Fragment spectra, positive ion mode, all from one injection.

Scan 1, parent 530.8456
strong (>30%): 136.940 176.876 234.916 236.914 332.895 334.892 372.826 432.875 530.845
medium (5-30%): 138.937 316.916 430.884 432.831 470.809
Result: Reads as inorganic or metal-containing ion. Retention 0.5 min.

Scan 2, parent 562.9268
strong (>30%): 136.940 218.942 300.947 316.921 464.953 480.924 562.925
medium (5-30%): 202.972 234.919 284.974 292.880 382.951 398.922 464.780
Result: Reads as inorganic or metal-containing ion. Retention 0.5 min.

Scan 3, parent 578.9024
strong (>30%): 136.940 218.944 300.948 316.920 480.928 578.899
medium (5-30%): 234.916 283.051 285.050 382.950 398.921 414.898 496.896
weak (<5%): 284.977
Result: Reads as inorganic or metal-containing ion. Retention 0.5 min.

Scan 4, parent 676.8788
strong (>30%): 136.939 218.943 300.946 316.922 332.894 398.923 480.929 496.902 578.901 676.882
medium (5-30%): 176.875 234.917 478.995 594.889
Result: Reads as inorganic or metal-containing ion. Retention 0.5 min.

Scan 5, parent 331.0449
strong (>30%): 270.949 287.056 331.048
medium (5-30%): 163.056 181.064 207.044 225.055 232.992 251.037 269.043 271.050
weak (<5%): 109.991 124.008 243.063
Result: Tentative composition C16H11O8+. This scan alone may not settle the call. Retention 0.5 min.
Possible structures for C16H10O8 [M+H]+ (probability): 2-(2,6-dicarboxyphenyl)benzene-1,3-dicarboxylic acid, O=C(O)c1cccc(C(=O)O)c1-c1c(C(=O)O)cccc1C(=O)O (0.10); not listed (0.90)
Peaks: 163.056 C13H7+ (C3H4O8 lost); 181.064 C13H9O+ (C3H2O7 lost); 225.055 C14H9O3+ (C2H2O5 lost); 269.043 C15H9O5+ (CH2O3 lost); 287.056 C15H11O6+ (CO2 lost); 331.048 precursor

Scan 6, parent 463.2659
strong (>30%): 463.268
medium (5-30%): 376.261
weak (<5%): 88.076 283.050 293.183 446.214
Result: Composition C21H44KO8+; not identified further. Another ion of the same compound would help confirm this. Retention 0.6 min.

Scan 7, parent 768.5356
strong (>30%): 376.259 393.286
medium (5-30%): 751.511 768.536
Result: Tentative composition C42H70N7O6+. Another ion of the same compound would help confirm this. Retention 0.6 min.
Peaks: 751.511 C42H67N6O6+ (NH3 lost); 768.536 precursor

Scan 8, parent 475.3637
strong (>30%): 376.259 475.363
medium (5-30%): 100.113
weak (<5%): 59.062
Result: By mass alone: 100.113 C6H14N+. Candidate ion formulas, none certain: C27H47N4O3+ (74% of fragment height). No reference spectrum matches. Retention 0.6 min.

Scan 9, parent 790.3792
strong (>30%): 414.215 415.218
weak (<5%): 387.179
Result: Ion C44H56NO12+, likely [2M+NH4]+ of C22H26O6; structure open. Another ion of the same compound would help confirm this. Retention 0.6 min.
Peaks: 387.179 C22H27O6+; 414.215 C20H32NO8+; 415.218 C17H35O11+

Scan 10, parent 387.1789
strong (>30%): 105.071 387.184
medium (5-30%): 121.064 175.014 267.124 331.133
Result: [M+H]+ of C22H26O6; best candidate, uncertain: Cc1ccc(C2OC3COC(c4ccc(C)cc4)OC3C(C(O)CO)O2)cc1. Retention 0.7 min.
Possible structures for C22H26O6 [M+H]+ (probability): Cc1ccc(C2OC3COC(c4ccc(C)cc4)OC3C(C(O)CO)O2)cc1 (0.51); Cc1ccc(C2OCC(C(O)C(O)C3COC(c4ccc(C)cc4)O3)O2)cc1 (0.05); not listed (0.44)
Peaks: 105.071 C8H9+; 121.064 C8H9O+; 267.124 C14H19O5+ (C8H8O lost); 387.184 precursor

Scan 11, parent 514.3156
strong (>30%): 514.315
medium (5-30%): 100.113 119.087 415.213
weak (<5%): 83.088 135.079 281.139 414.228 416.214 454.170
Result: By mass alone: 119.087 C9H11+, 100.113 C6H14N+. No confident formula. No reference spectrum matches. Retention 0.7 min.

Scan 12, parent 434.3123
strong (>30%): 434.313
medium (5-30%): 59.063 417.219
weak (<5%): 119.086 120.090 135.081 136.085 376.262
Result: By mass alone: 135.081 C9H11O+, 119.086 C9H11+. No confident formula. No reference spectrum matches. Retention 0.7 min.

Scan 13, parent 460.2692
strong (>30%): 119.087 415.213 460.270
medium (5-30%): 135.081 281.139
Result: Tentative composition C26H38NO6+. Retention 0.7 min.
Peaks: 119.087 C9H11+; 135.081 C9H11O+; 281.139 C15H21O5+ (C11H17NO lost); 415.213 C24H31O6+ (C2H7N lost); 460.270 precursor

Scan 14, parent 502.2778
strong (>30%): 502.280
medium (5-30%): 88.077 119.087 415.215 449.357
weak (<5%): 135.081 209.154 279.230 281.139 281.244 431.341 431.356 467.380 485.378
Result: By mass alone: 119.087 C9H11+, 88.077 C4H10NO+. Candidate ion formulas, none certain: C28H40NO7+ (57% of fragment height). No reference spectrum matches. Retention 0.7 min.

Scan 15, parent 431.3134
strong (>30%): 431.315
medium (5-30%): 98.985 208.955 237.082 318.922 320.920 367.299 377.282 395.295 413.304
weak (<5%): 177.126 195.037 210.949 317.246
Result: [M+H]+ of C27H42O4; best candidate, uncertain: CC(CCCC(C)C1CCC2C3C(O)CC4=CC(=O)CCC4(C)C3CCC12C)C(=O)O. Likely class: Steroids and steroid derivatives. Retention 0.8 min.
Possible structures for C27H42O4 [M+H]+ (probability): CC(CCCC(C)C1CCC2C3C(O)CC4=CC(=O)CCC4(C)C3CCC12C)C(=O)O (0.57); CC(CCCC(C)C1(O)CCC2C3CCC4=CC(=O)CCC4(C)C3CCC21C)C(=O)O (0.05); CC(CCCC(C)C1C(O)CC2C3CC=C4CC(=O)CCC4(C)C3CCC21C)C(=O)O (0.04); not listed (0.34)
Peaks: 317.246 C21H33O2+ (C6H10O2 lost); 367.299 C26H39O+ (CH2O2 + H2O lost); 377.282 C27H37O+ (3 H2O lost); 395.295 C27H39O2+ (2 H2O lost); 413.304 C27H41O3+ (H2O lost); 431.315 precursor

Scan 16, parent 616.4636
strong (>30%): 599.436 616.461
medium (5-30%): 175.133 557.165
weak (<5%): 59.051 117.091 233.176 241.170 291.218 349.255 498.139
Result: Likely PPG (10), CC(O)COC(C)COC(C)COC(C)COC(C)COC(C)COC(C)COC(C)COC(C)COC(C)CO (C30H62O11, [M+NH4]+). Likely class: Organooxygen compounds. Retention 0.8 min.
Possible structures for C30H62O11 [M+NH4]+ (probability): PPG (10), CC(O)COC(C)COC(C)COC(C)COC(C)COC(C)COC(C)COC(C)COC(C)COC(C)CO (0.81); CC(O)COC(C)COC(C)COC(C)COC(C)COCC(C)OCC(C)OCC(C)OCC(C)OCC(C)O (0.05); not listed (0.14)
Peaks: 117.091 C6H13O2+; 175.133 C9H19O3+; 233.176 C12H25O4+; 291.218 C15H31O5+; 599.436 C30H63O11+ (NH3 lost); 616.461 precursor

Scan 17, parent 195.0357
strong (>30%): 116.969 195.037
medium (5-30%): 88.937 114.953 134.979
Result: Reads as inorganic or metal-containing ion. Retention 0.8 min.

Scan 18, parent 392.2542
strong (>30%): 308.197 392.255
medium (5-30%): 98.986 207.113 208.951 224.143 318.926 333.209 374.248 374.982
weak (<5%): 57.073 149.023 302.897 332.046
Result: Ion C21H34N3O4+, likely [M+H]+ of C21H33N3O4; structure open. Retention 0.9 min.

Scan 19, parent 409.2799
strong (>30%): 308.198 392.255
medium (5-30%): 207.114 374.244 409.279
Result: Tentative composition C21H37N4O4+. Retention 0.9 min.
Possible structures for C21H33N3O4 [M+NH4]+ (probability): CC(C)(C)C(=O)Nc1cc(NC(=O)C(C)(C)C)c(O)c(NC(=O)C(C)(C)C)c1 (in silico) (0.17); not listed (0.83)
Peaks: 207.114 C11H15N2O2+; 308.198 C16H26N3O3+ (C5H11NO lost); 374.244 C21H32N3O3+ (H2O + NH3 lost); 392.255 C21H34N3O4+ (NH3 lost); 409.279 precursor

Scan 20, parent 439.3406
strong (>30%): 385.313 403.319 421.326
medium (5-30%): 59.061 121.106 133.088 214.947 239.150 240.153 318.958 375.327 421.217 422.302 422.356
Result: Losses from the precursor: 2 H2O to 403.319, CH2O2 + H2O to 375.327. By mass alone: 59.061 C2H7N2+. No confident formula. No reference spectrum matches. Retention 0.9 min.

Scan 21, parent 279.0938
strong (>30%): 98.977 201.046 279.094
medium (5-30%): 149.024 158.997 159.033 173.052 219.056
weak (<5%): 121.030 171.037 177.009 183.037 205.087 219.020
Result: Triphenylphosphine oxide, O=P(c1ccccc1)(c1ccccc1)c1ccccc1 or a close isomer (C18H15OP, [M+H]+). Retention 0.9 min.

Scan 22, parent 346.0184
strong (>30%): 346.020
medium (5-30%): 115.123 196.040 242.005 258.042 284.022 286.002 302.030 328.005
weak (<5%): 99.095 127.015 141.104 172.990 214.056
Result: Reads as metal adduct ion. Retention 0.9 min.

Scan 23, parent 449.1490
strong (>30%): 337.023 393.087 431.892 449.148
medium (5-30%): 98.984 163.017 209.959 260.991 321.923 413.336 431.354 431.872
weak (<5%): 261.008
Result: Tentative composition C19H31O8P2+. This scan alone may not settle the call. Retention 0.9 min.
Possible structures for C19H30O8P2 [M+H]+ (probability): CC(C)(C)c1ccc(OP2(=O)OCC3(COP(=O)(O)OC3)CO2)c(C(C)(C)C)c1 (0.32); not listed (0.68)
Peaks: 98.984 H4O4P+; 260.991 C5H11O8P2+ (C14H20 lost); 261.008 C9H11O5P2+ (C10H20O3 lost); 337.023 C11H15O8P2+ (C8H16 lost); 393.087 C15H23O8P2+ (C4H8 lost); 449.148 precursor

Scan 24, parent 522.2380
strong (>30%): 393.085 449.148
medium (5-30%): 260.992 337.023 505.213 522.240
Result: Losses from the precursor: NH3 to 505.213. No confident formula. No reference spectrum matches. Retention 0.9 min.

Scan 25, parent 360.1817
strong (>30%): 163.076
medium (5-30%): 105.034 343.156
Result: Tentatively Di(propylene glycol) dibenzoate, CC(COCC(C)OC(=O)c1ccccc1)OC(=O)c1ccccc1 or a related isomer (C20H22O5, [M+NH4]+). Retention 1.0 min.
Possible structures for C20H22O5 [M+NH4]+ (probability): Di(propylene glycol) dibenzoate, CC(COCC(C)OC(=O)c1ccccc1)OC(=O)c1ccccc1 (0.40); 3-(3-benzoyloxypropoxy)propyl benzoate, O=C(OCCCOCCCOC(=O)c1ccccc1)c1ccccc1 (0.08); 2-(2-benzoyloxypropoxy)propyl benzoate, CC(COC(=O)c1ccccc1)OCC(C)OC(=O)c1ccccc1 (0.04); 2-(1-benzoyloxypropan-2-yloxy)propyl benzoate, CC(COC(=O)c1ccccc1)OC(C)COC(=O)c1ccccc1 (0.03); not listed (0.45)
Peaks: 105.034 C7H5O+; 163.076 C10H11O2+ (C10H15NO3 lost); 343.156 C20H23O5+ (NH3 lost)

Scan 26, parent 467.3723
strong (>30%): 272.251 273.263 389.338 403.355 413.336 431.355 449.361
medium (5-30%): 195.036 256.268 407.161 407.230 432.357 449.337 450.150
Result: Tentative composition C28H51O5+. This scan alone may not settle the call. Retention 1.0 min.

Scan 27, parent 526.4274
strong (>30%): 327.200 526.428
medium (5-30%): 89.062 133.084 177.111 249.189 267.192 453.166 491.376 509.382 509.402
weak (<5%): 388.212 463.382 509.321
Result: Composition C27H60NO8+; not identified further. This scan alone may not settle the call. Retention 1.0 min.

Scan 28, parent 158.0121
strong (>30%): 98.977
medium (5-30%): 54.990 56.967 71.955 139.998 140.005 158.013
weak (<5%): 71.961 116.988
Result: Reads as inorganic or metal-containing ion. Retention 1.0 min.

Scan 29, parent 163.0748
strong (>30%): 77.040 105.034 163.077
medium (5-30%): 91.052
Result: Tentative composition C10H11O2+. This scan alone may not settle the call. Retention 1.0 min.
Possible structures (probability): Benzoylacetone, CC(=O)CC(=O)c1ccccc1 as [M+H]+ (0.18); Allyl benzoate, C=CCOC(=O)c1ccccc1 as [M+H]+ (0.08); 3-hydroxypropyl benzoate, O=C(OCCCO)c1ccccc1 as [M+H-H2O]+ (0.04); not listed (0.70)
Peaks: 105.034 C7H5O+ (C3H6O lost); 163.077 precursor

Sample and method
Species: Homo sapiens
Material: fasted plasma
Method: positive mode QTOF
Clinical group: healthy control
Data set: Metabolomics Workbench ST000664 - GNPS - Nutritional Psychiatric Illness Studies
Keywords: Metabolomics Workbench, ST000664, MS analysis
